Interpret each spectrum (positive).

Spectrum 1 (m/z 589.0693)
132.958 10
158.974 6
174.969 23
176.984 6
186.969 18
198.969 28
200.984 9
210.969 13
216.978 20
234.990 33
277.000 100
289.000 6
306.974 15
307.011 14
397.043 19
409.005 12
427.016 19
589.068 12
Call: Ranked ion formulas (unconfirmed): C17H28NaO17P2+ 0.10. Mass differences fit C6H10O5 to 427.016, C6H12O6 to 409.005. RT 0.3 min.

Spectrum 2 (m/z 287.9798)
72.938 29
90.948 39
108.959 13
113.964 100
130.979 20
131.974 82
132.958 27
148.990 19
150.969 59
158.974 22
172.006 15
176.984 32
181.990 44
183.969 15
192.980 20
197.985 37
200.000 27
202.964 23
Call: Likely inorganic or metal-containing ion. Estimated probability 0.80. RT 0.3 min.

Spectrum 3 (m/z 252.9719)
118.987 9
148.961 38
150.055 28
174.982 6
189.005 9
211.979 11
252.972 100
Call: Likely inorganic or metal-containing ion. Estimated probability 0.65. RT 0.3 min.

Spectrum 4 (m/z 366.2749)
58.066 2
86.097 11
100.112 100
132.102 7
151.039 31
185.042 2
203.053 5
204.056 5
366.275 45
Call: Ion C20H36N3O3+, likely [M+H]+ of C20H35N3O3; structure open. Estimated probability 0.75. RT 0.4 min.
Peak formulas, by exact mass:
86.097 C5H12N+
100.112 C6H14N+
132.102 C6H14NO2+
151.039 C8H7O3+
366.275 C20H36N3O3+ (precursor)
Structure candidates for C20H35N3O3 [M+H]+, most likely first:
COc1cc(C(=O)N(CCCCN(C)C)CCCCN(C)C)ccc1O (in silico) (0.20)
other (0.80)

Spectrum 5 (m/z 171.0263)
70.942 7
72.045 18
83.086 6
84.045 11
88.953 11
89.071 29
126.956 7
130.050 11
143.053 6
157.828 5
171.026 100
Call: No confident match or formula. RT 0.4 min.

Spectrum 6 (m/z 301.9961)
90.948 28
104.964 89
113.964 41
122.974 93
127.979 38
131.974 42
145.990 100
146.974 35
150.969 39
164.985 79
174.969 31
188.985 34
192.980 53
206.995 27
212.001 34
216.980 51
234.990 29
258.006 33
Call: Likely inorganic or metal-containing ion. Estimated probability 0.80. RT 0.5 min.

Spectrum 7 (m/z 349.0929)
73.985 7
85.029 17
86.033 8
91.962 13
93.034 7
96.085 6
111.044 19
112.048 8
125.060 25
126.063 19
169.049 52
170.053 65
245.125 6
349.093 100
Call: Small ions: 93.034 C6H5O+, 85.029 C4H5O2+. RT 0.6 min.

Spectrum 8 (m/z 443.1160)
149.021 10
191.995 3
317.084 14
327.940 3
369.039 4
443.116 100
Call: Likely Cc1occc(=O)c1OC1OC(COC2OCC(O)(CO)C2O)C(O)C(O)C1O or a close isomer (C17H24O12, [M+Na]+). Estimated probability 0.78. RT 0.6 min.
Peak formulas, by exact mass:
149.021 C6H6NaO3+
317.084 C11H18NaO9+ (loss of C6H6O3)
443.116 C17H24NaO12+ (precursor)
Structure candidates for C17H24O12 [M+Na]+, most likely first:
Cc1occc(=O)c1OC1OC(COC2OCC(O)(CO)C2O)C(O)C(O)C1O (0.40)
Cc1occc(=O)c1OC1OC(COC2OCC(O)C(O)C2O)C(O)C(O)C1O (0.21)
Cc1oc(=O)ccc1OC1OC(COC2OCC(O)(CO)C2O)C(O)C(O)C1O (0.11)
Cc1occc(=O)c1OC1OC(CO)C(O)C(O)C1OC1OCC(O)(CO)C1O (0.07)
Cc1c(OC2OC(CO)C(O)C(O)C2OC2OCC(O)(CO)C2O)occc1=O (0.05)
other (0.16)

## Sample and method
Organism or sample type: Solanum tuberosum
Mass spectrometer: Orbitrap
This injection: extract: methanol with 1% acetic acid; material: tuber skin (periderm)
